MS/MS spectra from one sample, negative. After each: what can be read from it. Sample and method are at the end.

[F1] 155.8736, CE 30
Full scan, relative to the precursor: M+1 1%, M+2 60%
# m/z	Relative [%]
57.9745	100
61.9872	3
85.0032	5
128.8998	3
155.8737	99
Reads as inorganic or metal-containing ion. Observed at 8.4 min.

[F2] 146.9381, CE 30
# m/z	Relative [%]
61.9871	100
Reads as inorganic or metal-containing ion. A better scan would help confirm this. The spectrum may be mixed. Observed at 8.4 min.

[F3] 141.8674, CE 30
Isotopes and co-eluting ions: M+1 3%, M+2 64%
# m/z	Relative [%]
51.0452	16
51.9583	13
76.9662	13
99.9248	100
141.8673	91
Reads as inorganic or metal-containing ion. Observed at 8.3 min.

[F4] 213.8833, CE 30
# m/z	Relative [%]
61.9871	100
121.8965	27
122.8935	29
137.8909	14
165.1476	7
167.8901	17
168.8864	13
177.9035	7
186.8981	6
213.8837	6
Reads as inorganic or metal-containing ion. Observed at 8.4 min.

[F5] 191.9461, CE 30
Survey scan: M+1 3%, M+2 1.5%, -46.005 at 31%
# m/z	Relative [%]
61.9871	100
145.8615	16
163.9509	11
Reads as inorganic or metal-containing ion. Observed at 8.3 min.

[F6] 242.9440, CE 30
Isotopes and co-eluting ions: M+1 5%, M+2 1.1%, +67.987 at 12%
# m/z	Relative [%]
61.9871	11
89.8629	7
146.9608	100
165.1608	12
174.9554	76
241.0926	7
Reads as inorganic or metal-containing ion. Observed at 8.3 min.

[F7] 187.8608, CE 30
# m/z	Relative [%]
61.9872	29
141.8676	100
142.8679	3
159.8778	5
Reads as inorganic or metal-containing ion. Observed at 8.4 min.

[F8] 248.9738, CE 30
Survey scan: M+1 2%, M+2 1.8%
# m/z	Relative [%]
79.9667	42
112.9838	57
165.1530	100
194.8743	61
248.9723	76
Reads as inorganic or metal-containing ion. Observed at 8.3 min.

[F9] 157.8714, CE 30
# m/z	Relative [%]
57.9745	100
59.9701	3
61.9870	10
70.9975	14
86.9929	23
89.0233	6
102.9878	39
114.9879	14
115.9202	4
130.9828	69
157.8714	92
Reads as inorganic or metal-containing ion. Observed at 8.3 min.

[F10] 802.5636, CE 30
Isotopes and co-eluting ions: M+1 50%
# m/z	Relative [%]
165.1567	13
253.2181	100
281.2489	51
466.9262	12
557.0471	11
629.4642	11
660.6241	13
Tentative composition C43H81NO10P-. A better scan would help confirm this. Observed at 8.4 min.

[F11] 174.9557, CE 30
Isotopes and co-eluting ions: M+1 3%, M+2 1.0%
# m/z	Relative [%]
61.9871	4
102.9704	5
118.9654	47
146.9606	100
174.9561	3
Reads as inorganic or metal-containing ion. Observed at 8.4 min.

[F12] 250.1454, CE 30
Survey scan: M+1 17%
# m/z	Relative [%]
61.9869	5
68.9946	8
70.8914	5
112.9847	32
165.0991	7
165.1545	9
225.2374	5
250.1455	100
Tentative composition C14H20NO3-. A better scan would help confirm this. Observed at 8.4 min.

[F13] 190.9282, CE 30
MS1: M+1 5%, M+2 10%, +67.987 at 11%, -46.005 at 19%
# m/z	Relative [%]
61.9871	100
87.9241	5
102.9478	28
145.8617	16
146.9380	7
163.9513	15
Reads as inorganic or metal-containing ion. Observed at 8.4 min.

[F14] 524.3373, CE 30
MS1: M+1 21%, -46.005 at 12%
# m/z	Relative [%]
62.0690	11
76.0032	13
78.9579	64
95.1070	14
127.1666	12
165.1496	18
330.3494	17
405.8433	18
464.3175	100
Ion formula C25H51NO8P-; adduct and structure open. A better scan would help confirm this. Observed at 8.4 min.

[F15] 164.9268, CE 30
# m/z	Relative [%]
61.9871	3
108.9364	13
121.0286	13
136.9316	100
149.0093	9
Reads as inorganic or metal-containing ion. The spectrum may be mixed. Observed at 8.4 min.

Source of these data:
Species: Homo sapiens
Instrument: Thermo Q Exactive Orbitrap
Preparation in this study: Cells detached with trypsin, extracted in 80% methanol, sonicated 30 min at 4 C, kept at -20 C for 1 h; supernatant analysed by reversed-phase UHPLC (HSS T3) ESI-MS/MS on Q Exactive, positive and negative mode.
Method: negative mode, reversed phase
Material: cultured cells
Time: 24 h
Strain: T24 bladder cancer cell line
Sample: chromatography: Reversed phase; Acquity UPLC HSS T3 (150 x 2.1mm,1.8um)
Study: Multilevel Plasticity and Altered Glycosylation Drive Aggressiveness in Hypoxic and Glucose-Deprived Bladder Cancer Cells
